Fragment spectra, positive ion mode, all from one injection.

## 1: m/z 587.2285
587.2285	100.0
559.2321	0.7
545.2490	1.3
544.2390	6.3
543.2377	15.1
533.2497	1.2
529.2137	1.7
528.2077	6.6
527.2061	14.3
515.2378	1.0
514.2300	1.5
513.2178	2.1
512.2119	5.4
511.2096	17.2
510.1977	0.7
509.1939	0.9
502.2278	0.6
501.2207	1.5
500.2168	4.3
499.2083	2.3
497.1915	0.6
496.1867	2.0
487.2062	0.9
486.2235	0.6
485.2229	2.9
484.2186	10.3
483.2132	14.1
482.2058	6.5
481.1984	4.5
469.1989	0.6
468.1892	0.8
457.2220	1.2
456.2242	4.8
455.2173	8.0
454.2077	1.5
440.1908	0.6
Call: Formula candidates: C26H39N2O11S+ (80% of fragment height). Losses from the precursor: CO2 to 543.2377, C2H4O2 to 527.2061. It comes off at 238 s.

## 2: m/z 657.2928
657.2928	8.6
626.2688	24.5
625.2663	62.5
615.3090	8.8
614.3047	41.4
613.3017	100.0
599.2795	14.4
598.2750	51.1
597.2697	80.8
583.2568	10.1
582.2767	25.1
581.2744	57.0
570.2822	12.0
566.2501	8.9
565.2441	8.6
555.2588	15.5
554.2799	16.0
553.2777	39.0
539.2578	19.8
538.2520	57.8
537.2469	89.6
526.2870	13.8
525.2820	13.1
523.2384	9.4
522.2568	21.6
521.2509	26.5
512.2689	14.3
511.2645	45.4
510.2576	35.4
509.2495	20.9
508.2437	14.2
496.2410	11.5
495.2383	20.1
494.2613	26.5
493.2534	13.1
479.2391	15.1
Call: Best ion formula, uncertain: C36H41N4O8+. Another ion of the same compound would help confirm this. It comes off at 243 s.

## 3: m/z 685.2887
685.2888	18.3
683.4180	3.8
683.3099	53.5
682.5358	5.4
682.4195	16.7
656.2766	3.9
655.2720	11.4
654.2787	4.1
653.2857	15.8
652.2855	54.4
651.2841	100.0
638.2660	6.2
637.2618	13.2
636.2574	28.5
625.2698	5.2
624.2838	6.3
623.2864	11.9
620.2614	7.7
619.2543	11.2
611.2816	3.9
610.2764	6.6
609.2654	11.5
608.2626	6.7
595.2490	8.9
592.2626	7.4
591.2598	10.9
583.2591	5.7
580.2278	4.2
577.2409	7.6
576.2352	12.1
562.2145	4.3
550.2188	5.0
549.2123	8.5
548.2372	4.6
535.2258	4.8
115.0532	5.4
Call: Best ion formula, uncertain: C37H41N4O9+. This scan alone may not settle the call. It comes off at 229 s.

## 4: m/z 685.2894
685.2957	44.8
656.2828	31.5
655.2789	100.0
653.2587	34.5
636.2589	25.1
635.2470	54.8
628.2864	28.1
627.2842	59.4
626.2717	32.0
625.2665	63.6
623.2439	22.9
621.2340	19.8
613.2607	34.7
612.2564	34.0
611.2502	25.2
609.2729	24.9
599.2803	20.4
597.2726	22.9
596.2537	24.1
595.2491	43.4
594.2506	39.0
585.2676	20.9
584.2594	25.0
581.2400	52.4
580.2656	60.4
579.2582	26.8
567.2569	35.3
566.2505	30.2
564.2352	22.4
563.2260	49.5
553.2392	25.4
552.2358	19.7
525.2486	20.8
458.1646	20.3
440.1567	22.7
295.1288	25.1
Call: Likely formula C37H40N4O9 ([M+H]+, ion C37H41N4O9+). This scan alone may not settle the call. It comes off at 223 s.
Assigned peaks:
- 653.2587 C36H37N4O8+ loss of CH4O
- 636.2589 C36H36N4O7+•
- 626.2717 C35H38N4O7+•
- 625.2665 C35H37N4O7+ loss of C2H4O2
- 621.2340 C35H33N4O7+ loss of C2H8O2
- 612.2564 C34H36N4O7+•
- 611.2502 C34H35N4O7+ loss of C3H6O2
- 596.2537 C35H36N2O7+•
- 594.2506 C36H36NO7+ loss of CH5N3O2
- 581.2400 C33H33N4O6+
- 580.2656 C31H38N3O8+
- 566.2505 C30H36N3O8+
- 564.2352 C30H34N3O8+
- 440.1567 C23H24N2O7+•
- 295.1288 C14H19N2O5+

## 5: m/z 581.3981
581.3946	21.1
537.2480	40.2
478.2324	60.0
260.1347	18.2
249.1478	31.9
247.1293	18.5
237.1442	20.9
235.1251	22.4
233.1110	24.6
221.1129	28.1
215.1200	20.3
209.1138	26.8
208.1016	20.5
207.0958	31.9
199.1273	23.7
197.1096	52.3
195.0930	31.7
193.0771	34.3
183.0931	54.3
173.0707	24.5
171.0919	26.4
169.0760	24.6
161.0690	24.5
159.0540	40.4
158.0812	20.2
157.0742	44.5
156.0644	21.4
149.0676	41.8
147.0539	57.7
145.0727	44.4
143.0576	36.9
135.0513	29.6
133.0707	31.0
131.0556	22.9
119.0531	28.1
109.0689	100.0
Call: Low-mass fragments fit 171.0919 C11H11N2+, 158.0812 C7H12NO3+. It comes off at 228 s.

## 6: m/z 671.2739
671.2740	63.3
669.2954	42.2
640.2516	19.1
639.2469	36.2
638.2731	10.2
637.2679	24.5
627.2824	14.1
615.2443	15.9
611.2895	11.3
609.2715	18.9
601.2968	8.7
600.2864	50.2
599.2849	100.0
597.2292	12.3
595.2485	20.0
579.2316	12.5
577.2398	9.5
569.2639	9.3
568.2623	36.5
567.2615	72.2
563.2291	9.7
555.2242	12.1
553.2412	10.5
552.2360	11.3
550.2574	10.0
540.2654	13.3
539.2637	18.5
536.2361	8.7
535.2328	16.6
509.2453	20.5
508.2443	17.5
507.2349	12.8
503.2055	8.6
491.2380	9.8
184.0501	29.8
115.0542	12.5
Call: Losses from the precursor: CH4O to 639.2469, CO2 to 627.2824. Low-mass fragments fit 115.0542 C9H7+. It comes off at 222 s.

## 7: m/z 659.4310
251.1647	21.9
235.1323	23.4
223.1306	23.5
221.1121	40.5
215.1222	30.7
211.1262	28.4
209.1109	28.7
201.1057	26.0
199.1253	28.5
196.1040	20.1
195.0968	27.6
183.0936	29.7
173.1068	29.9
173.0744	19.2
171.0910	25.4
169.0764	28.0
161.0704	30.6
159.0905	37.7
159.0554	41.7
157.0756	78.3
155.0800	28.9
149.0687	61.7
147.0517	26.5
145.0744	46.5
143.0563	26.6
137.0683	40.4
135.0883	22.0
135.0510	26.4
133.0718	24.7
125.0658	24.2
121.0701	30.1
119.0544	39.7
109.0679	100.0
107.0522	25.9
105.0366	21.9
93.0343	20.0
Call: Low-mass fragments fit 173.1068 C11H13N2+, 169.0764 C11H9N2+, 157.0756 C10H9N2+. It comes off at 239 s.

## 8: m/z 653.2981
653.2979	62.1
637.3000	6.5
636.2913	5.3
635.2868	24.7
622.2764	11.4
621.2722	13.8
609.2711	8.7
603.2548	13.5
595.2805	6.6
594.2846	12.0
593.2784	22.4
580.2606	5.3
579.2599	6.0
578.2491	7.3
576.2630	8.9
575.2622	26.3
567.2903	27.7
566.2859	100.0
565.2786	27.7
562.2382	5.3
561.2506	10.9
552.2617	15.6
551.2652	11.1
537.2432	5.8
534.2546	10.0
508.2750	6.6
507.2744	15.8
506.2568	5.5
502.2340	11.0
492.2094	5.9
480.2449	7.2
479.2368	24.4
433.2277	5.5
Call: Likely formula C37H40N4O7 ([M+H]+, ion C37H41N4O7+). It comes off at 253 s.

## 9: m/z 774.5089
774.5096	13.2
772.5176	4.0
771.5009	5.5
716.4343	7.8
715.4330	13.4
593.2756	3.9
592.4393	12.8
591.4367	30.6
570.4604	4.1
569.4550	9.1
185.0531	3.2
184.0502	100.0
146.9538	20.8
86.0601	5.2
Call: Losses from the precursor: C3H9N to 715.4330. Low-mass fragments fit 86.0601 C4H8NO+. It comes off at 284 s.

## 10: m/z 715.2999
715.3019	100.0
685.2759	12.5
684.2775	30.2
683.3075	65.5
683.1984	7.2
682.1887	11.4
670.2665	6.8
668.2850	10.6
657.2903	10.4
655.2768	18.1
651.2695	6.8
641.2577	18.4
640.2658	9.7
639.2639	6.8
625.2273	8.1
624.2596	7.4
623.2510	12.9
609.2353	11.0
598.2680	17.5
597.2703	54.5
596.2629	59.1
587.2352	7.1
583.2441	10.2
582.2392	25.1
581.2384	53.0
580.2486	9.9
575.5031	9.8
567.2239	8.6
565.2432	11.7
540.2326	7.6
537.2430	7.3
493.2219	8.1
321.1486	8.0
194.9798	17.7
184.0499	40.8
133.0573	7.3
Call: Losses from the precursor: C2H4O2 to 655.2768, C2H5NO2 to 640.2658. It comes off at 234 s.

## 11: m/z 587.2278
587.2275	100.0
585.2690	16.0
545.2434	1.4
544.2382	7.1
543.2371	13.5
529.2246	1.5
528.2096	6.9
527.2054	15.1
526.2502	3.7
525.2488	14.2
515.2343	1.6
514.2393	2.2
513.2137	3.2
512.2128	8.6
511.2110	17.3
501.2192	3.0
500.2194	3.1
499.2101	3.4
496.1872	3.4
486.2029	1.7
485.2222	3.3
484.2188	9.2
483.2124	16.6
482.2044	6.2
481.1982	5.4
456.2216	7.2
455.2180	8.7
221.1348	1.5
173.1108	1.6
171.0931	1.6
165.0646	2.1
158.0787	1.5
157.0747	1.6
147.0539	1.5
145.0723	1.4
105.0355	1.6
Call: Losses from the precursor: CO2 to 543.2371, C2H4O2 to 527.2054. It comes off at 244 s.

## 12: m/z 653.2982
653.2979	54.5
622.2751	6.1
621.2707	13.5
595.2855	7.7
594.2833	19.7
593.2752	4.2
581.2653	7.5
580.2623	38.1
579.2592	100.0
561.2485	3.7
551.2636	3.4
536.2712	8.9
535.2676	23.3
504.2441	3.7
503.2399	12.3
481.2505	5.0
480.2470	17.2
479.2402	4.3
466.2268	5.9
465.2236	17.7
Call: Likely formula C37H40N4O7 ([M+H]+, ion C37H41N4O7+). It comes off at 259 s.
Assigned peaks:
- 653.2979 C37H41N4O7+ (precursor)
- 621.2707 C36H37N4O6+ loss of CH4O
- 593.2752 C35H37N4O5+ loss of C2H4O2
- 579.2592 C34H35N4O5+ loss of C3H6O2
- 503.2399 C29H33N3O5+•
Chance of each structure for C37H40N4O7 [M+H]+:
- C=Cc1c2[nH]c(c1C)C=C1N=C(C(=C(O)C(=O)OC)C3=NC(=CC4=NC(=C2)C(C)=C4CC)C(C)=C3C(=O)OC)C(CCC(=O)OC)C1C (0.13)
- none of these (0.87)

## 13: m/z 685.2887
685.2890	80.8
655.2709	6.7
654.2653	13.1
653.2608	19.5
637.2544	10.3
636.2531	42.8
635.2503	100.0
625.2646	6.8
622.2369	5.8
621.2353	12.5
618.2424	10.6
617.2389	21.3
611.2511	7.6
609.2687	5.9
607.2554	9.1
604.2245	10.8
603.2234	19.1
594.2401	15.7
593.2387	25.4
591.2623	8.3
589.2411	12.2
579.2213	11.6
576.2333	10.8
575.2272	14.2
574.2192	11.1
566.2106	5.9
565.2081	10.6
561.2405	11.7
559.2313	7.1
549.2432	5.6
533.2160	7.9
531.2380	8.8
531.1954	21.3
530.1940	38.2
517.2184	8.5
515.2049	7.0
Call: Likely formula C37H40N4O9 ([M+H]+, ion C37H41N4O9+). It comes off at 220 s.
Assigned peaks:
- 685.2890 C37H41N4O9+ (precursor)
- 653.2608 C36H37N4O8+ loss of CH4O
- 635.2503 C36H35N4O7+ loss of CH6O2
- 625.2646 C35H37N4O7+ loss of C2H4O2
- 621.2353 C35H33N4O7+ loss of C2H8O2
- 617.2389 C36H33N4O6+ loss of CH8O3
- 611.2511 C34H35N4O7+ loss of C3H6O2
- 607.2554 C35H35N4O6+ loss of C2H6O3
- 603.2234 C35H31N4O6+ loss of C2H10O3
- 593.2387 C34H33N4O6+ loss of C3H8O3
- 579.2213 C30H33N3O9+•
- 576.2333 C31H34N3O8+
- 574.2192 C31H32N3O8+
- 565.2081 C32H29N4O6+
- 533.2160 C31H33O8+
- 517.2184 C26H33N2O9+

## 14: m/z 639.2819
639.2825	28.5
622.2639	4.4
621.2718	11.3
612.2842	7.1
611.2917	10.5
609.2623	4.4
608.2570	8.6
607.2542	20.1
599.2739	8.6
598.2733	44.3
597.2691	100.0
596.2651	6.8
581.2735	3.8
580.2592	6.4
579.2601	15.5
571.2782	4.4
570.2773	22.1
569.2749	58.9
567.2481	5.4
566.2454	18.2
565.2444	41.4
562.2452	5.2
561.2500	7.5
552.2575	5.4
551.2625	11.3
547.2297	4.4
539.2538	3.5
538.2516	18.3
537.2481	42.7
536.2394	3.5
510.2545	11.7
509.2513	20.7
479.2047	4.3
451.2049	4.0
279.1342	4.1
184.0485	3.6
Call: Likely formula C36H38N4O7 ([M+H]+, ion C36H39N4O7+). Likely class: Tetrapyrroles and derivatives. This scan alone may not settle the call. It comes off at 222 s.
Assigned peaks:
- 639.2825 C36H39N4O7+ (precursor)
- 621.2718 C36H37N4O6+ loss of H2O
- 607.2542 C35H35N4O6+ loss of CH4O
- 597.2691 C34H37N4O6+ loss of C2H2O
- 579.2601 C34H35N4O5+ loss of C2H4O2
- 569.2749 C33H37N4O5+ loss of C3H2O2
- 565.2444 C33H33N4O5+ loss of C3H6O2
- 561.2500 C34H33N4O4+ loss of C2H6O3
- 537.2481 C32H33N4O4+
- 510.2545 C35H32N3O+
- 509.2513 C28H35N3O6+•
- 451.2049 C34H27O+
- 279.1342 C14H19N2O4+
Chance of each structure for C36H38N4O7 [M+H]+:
- C=CC1=C(C)C(C=C2N=C(C3=c4[nH]c(=Cc5[nH]c(C=O)c(C)c5CC)c(C)c4C(=O)C3C(=O)OC)C(CCC(=O)OC)C2C)=NC1=O (0.14)
- C=Cc1c2[nH]c(c1CO)C=C1NC(=C3c4[nH]c(c(C)c4C(=O)C3C(=O)OC)C=c3[nH]c(c(C=O)c3CC)=C2)C(CCC(=O)OC)C1C (0.05)
- C=Cc1c2[nH]c(c1C)C=C1NC(=C3c4[nH]c(c(CO)c4C(=O)C3C(=O)OC)C=c3[nH]c(c(C=O)c3CC)=C2)C(CCC(=O)OC)C1C (0.03)
- none of these (0.78)

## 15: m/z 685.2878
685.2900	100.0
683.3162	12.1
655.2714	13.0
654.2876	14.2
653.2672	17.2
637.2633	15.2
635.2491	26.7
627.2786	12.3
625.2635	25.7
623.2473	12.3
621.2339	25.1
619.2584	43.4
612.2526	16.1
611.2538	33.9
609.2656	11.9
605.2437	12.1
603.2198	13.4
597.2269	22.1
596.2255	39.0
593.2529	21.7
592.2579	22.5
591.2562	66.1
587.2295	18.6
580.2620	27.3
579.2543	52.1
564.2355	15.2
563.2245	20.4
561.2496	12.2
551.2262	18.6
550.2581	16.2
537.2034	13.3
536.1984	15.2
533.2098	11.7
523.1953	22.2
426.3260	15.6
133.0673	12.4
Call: Best ion formula, uncertain: C37H41N4O9+. This scan alone may not settle the call. It comes off at 232 s.
Assigned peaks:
- 685.2900 C37H41N4O9+ (precursor)
- 635.2491 C36H35N4O7+ loss of CH6O2
- 625.2635 C35H37N4O7+ loss of C2H4O2
- 621.2339 C35H33N4O7+ loss of C2H8O2
- 603.2198 C32H33N3O9+•
- 597.2269 C37H31N3O5+•
- 596.2255 C33H32N4O7+•
- 593.2529 C35H35N3O6+•
- 591.2562 C32H37N3O8+•
- 563.2245 C30H33N3O8+•
- 550.2581 C35H36NO5+
- 537.2034 C32H29N2O6+
- 536.1984 C35H26N3O3+
- 533.2098 C36H27N3O2+•
- 523.1953 C29H31O9+

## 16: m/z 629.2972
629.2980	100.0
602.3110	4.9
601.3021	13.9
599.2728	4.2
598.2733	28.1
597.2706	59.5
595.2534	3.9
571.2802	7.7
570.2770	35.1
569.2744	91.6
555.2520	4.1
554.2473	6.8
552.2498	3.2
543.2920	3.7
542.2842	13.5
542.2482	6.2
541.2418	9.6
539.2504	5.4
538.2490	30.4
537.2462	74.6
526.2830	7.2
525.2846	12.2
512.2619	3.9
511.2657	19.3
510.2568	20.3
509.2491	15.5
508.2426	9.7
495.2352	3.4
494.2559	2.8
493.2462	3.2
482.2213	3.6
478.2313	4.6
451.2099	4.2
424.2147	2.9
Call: Losses from the precursor: CO to 601.3021, CH4O to 597.2706, C2H4O2 to 569.2744. It comes off at 250 s.

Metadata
Sample origin: Pseudo-nitzschia multistriata
Acquired on: impact HD
Material: cells (endometabolome)
Dataset: Pseudo-nitzschia multistriata
